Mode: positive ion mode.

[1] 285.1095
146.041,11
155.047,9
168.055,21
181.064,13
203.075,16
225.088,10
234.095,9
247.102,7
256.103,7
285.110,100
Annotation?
Best ion formula, uncertain: C15H18NaO4+. This scan alone may not settle the call. Observed at 170 s.

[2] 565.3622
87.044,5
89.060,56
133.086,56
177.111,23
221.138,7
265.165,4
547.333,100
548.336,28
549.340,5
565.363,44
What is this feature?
Fragments with one fitting formula: 89.060 C4H9O2+, 87.044 C4H7O2+. Commonly read as 89.060 (polyethylene glycol unit), though other structures fit. Observed at 171 s.

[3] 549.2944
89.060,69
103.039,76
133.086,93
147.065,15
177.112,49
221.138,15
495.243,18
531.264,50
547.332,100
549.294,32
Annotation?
Fragments with one fitting formula: 103.039 C4H7O3+, 89.060 C4H9O2+. Commonly read as 89.060 (polyethylene glycol unit), though other structures fit. Observed at 172 s.

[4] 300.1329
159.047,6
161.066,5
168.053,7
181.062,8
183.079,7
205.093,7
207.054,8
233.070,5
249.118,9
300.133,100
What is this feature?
Best ion formula, uncertain: C11H19ClN7O+. This scan alone may not settle the call. Observed at 173 s.

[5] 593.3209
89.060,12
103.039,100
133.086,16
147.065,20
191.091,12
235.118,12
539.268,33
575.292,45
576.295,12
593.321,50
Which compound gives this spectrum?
Fragments with one fitting formula: 103.039 C4H7O3+, 89.060 C4H9O2+. Observed at 175 s.

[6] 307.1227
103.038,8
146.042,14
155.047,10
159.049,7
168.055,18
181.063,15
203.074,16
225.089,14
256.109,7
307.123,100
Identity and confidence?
Fragments with one fitting formula: 103.038 C4H7O3+. Observed at 175 s.

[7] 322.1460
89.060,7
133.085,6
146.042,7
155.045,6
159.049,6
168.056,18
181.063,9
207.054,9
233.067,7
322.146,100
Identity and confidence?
Fragments with one fitting formula: 89.060 C4H9O2+. Commonly read as 89.060 (polyethylene glycol unit), though other structures fit. Observed at 178 s.

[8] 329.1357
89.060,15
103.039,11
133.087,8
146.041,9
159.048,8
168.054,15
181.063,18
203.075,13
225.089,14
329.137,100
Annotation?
Fragments with one fitting formula: 103.039 C4H7O3+, 89.060 C4H9O2+. Commonly read as 89.060 (polyethylene glycol unit), though other structures fit. Observed at 180 s.

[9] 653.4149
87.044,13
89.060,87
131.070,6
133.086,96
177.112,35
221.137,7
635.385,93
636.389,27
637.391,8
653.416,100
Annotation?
Fragments with one fitting formula: 131.070 C6H11O3+, 89.060 C4H9O2+, 87.044 C4H7O2+. Commonly read as 89.060 (polyethylene glycol unit), though other structures fit. Observed at 181 s.

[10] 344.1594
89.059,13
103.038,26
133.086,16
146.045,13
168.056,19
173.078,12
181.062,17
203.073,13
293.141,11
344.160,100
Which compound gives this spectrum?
Fragments with one fitting formula: 103.038 C4H7O3+, 89.059 C4H9O2+. Commonly read as 89.059 (polyethylene glycol unit), though other structures fit. Observed at 182 s.

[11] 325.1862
87.044,42 C4H7O2+
89.060,100 C4H9O2+
102.067,18
103.039,37 C4H7O3+
103.076,16 C5H11O2+
124.080,21
133.087,40
155.098,42
177.112,46
221.135,16
Best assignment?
Best ion formula, uncertain: C14H29O8+. This scan alone may not settle the call. Observed at 182 s.
Chance of each structure for C14H28O8 [M+H]+: COC(=O)CCOCCOCCOCCOCCOCCO: 21% | formylmethyl hexaethylene glycol, O=CCOCCOCCOCCOCCOCCOCCO: 15% | CCOC(=O)COCCOCCOCCOCCOCCO: 12% | none of these: 52%

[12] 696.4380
87.044,4 C4H7O2+
89.060,29 C4H9O2+ (*CCOCCO)
131.070,2 C6H11O3+
133.086,36
134.090,2
177.113,13
679.410,23 C30H63O16+ (NH3 lost)
680.414,9
693.329,3
696.438,100 C30H66NO16+ (precursor)
Identity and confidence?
[M+NH4]+ of C30H62O16, probably HO-PEG15-OH, OCCOCCOCCOCCOCCOCCOCCOCCOCCOCCOCCOCCOCCOCCOCCO. Observed at 183 s.
Chance of each structure for C30H62O16 [M+NH4]+: HO-PEG15-OH, OCCOCCOCCOCCOCCOCCOCCOCCOCCOCCOCCOCCOCCOCCOCCO: 76% | none of these: 24%

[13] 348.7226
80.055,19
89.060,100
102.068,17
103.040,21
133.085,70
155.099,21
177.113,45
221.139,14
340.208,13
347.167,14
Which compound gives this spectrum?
Fragments with one fitting formula: 103.040 C4H7O3+, 89.060 C4H9O2+. Commonly read as 89.060 (polyethylene glycol unit), though other structures fit. Observed at 184 s.

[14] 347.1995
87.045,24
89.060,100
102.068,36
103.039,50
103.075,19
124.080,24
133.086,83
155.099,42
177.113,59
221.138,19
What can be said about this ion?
Probably not a sample metabolite as such: magnesium adduct ion, MgC18H31N2OS+. Observed at 186 s.

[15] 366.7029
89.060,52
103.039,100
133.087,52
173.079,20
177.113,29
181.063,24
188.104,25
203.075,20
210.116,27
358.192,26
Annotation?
Fragments with one fitting formula: 103.039 C4H7O3+, 89.060 C4H9O2+. Commonly read as 89.060 (polyethylene glycol unit), though other structures fit. Observed at 186 s.

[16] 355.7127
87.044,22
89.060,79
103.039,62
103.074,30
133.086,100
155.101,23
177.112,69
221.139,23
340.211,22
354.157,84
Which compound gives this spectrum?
Fragments with one fitting formula: 103.039 C4H7O3+, 89.060 C4H9O2+, 87.044 C4H7O2+. Commonly read as 89.060 (polyethylene glycol unit), though other structures fit. Observed at 186 s.

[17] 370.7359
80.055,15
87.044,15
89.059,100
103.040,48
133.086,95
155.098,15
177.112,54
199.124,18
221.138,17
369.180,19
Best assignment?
Fragments with one fitting formula: 103.040 C4H7O3+, 89.059 C4H9O2+, 87.044 C4H7O2+. Commonly read as 89.059 (polyethylene glycol unit), though other structures fit. Observed at 187 s.

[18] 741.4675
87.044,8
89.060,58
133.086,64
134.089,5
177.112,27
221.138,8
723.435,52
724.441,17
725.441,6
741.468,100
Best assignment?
Fragments with one fitting formula: 89.060 C4H9O2+, 87.044 C4H7O2+. Commonly read as 89.060 (polyethylene glycol unit), though other structures fit. Candidate ion formulas, none certain: C42H65N2O9+, score 0.26. Observed at 188 s.

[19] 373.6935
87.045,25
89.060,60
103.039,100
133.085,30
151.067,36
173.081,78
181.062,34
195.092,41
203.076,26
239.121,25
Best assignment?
Fragments with one fitting formula: 103.039 C4H7O3+, 89.060 C4H9O2+. Commonly read as 89.060 (polyethylene glycol unit), though other structures fit. Observed at 188 s.

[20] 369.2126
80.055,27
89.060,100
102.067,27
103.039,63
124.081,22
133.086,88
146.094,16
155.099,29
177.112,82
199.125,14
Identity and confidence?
Probably not a sample metabolite as such: magnesium adduct ion, MgC15H36NO5Cl+. Observed at 189 s.

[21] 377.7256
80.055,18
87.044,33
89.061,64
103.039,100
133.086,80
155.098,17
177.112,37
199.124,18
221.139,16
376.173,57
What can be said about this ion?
Fragments with one fitting formula: 103.039 C4H7O3+, 87.044 C4H7O2+. Observed at 190 s.

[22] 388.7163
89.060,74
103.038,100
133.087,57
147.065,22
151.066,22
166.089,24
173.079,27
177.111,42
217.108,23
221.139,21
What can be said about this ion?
Fragments with one fitting formula: 103.038 C4H7O3+, 89.060 C4H9O2+. Commonly read as 89.060 (polyethylene glycol unit), though other structures fit. Observed at 190 s.

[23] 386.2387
87.045,16
89.060,100 C4H9O2+
102.067,22
103.039,81 C4H7O3+
103.075,19 C5H11O2+
124.081,20
133.086,100
155.099,26
177.111,48
221.138,21 C10H21O5+
Best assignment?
Best ion formula, uncertain: C16H36NO9+. Observed at 190 s.

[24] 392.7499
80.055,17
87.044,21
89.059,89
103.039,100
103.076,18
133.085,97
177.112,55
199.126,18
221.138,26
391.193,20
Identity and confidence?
Fragments with one fitting formula: 103.076 C5H11O2+, 103.039 C4H7O3+, 89.059 C4H9O2+, 87.044 C4H7O2+. Commonly read as 89.059 (polyethylene glycol unit), though other structures fit. Observed at 191 s.

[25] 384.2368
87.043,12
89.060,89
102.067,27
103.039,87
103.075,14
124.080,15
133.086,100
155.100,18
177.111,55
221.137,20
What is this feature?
Fragments with one fitting formula: 103.039 C4H7O3+, 89.060 C4H9O2+, 87.043 C4H7O2+. Commonly read as 89.060 (polyethylene glycol unit), though other structures fit. Candidate ion formulas, none certain: C20H34NO6+, score 0.37. Observed at 191 s.

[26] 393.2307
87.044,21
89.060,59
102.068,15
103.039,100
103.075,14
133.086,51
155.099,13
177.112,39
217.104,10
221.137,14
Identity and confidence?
Probably not a sample metabolite as such: magnesium adduct ion, MgC13H36N3O7Na+. Observed at 192 s.

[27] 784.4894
87.044,8 C4H7O2+
89.060,42 C4H9O2+ (*CCOCCO)
133.086,47
177.111,11
221.139,4 C10H21O5+ (*CCOCCOCCOCCOCCO)
767.465,17 C34H71O18+ (NH3 lost)
768.468,4
781.447,5
782.455,4
784.491,100 C34H74NO18+ (precursor)
Best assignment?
[M+NH4]+ of C34H70O18, probably HO-PEG17-OH, OCCOCCOCCOCCOCCOCCOCCOCCOCCOCCOCCOCCOCCOCCOCCOCCOCCO. Observed at 192 s.
Chance of each structure for C34H70O18 [M+NH4]+: HO-PEG17-OH, OCCOCCOCCOCCOCCOCCOCCOCCOCCOCCOCCOCCOCCOCCOCCOCCOCCO: 78% | none of these: 22%

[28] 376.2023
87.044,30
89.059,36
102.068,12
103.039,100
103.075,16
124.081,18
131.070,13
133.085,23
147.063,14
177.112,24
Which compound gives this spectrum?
Probably not a sample metabolite as such: magnesium adduct ion, MgC13H33N2O7Na+. Observed at 192 s.

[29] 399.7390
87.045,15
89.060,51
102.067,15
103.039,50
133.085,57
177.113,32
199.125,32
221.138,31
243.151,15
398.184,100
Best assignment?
Fragments with one fitting formula: 103.039 C4H7O3+, 89.060 C4H9O2+, 87.045 C4H7O2+. Commonly read as 89.060 (polyethylene glycol unit), though other structures fit. Observed at 193 s.

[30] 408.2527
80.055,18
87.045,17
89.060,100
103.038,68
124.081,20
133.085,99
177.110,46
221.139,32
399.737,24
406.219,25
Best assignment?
Fragments with one fitting formula: 103.038 C4H7O3+, 89.060 C4H9O2+, 87.045 C4H7O2+. Commonly read as 89.060 (polyethylene glycol unit), though other structures fit. Observed at 193 s.

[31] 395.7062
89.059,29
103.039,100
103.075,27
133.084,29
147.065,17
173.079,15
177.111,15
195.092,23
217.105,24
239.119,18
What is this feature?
Fragments with one fitting formula: 103.039 C4H7O3+, 89.059 C4H9O2+. Commonly read as 89.059 (polyethylene glycol unit), though other structures fit. Observed at 193 s.

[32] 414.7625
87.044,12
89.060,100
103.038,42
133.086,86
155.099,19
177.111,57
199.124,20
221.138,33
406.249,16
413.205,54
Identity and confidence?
Fragments with one fitting formula: 103.038 C4H7O3+, 89.060 C4H9O2+, 87.044 C4H7O2+. Commonly read as 89.060 (polyethylene glycol unit), though other structures fit. Observed at 193 s.

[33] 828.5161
87.045,4 C4H7O2+
89.060,42 C4H9O2+
133.086,32
169.085,3 C9H13O3+
177.112,16
221.140,3
397.251,3 C29H33O+
811.490,10 C36H75O19+ (NH3 lost)
812.499,7
828.519,100 C36H78NO19+ (precursor)
Annotation?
[M+NH4]+ of C36H74O19; best candidate, uncertain: OCCOCCOCCOCCOCCOCCOCCOCCOCCOCCOCCOCCOCCOCCOCCOCCOCCOCCO. Likely class: Organooxygen compounds. Observed at 193 s.
Chance of each structure for C36H74O19 [M+NH4]+: OCCOCCOCCOCCOCCOCCOCCOCCOCCOCCOCCOCCOCCOCCOCCOCCOCCOCCO: 61% | none of these: 39%

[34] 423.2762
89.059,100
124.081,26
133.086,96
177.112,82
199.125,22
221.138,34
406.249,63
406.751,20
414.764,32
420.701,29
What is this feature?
Precursor loses NH3 to 406.249. Fragments with one fitting formula: 89.059 C4H9O2+. Commonly read as 89.059 (polyethylene glycol unit), though other structures fit. Observed at 193 s.

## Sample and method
Sample origin: Homo sapiens
Instrument: maXis impact HD
Sample: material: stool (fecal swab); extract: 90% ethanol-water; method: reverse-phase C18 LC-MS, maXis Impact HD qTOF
Title: American Gut Phase 1 - Metabolomics
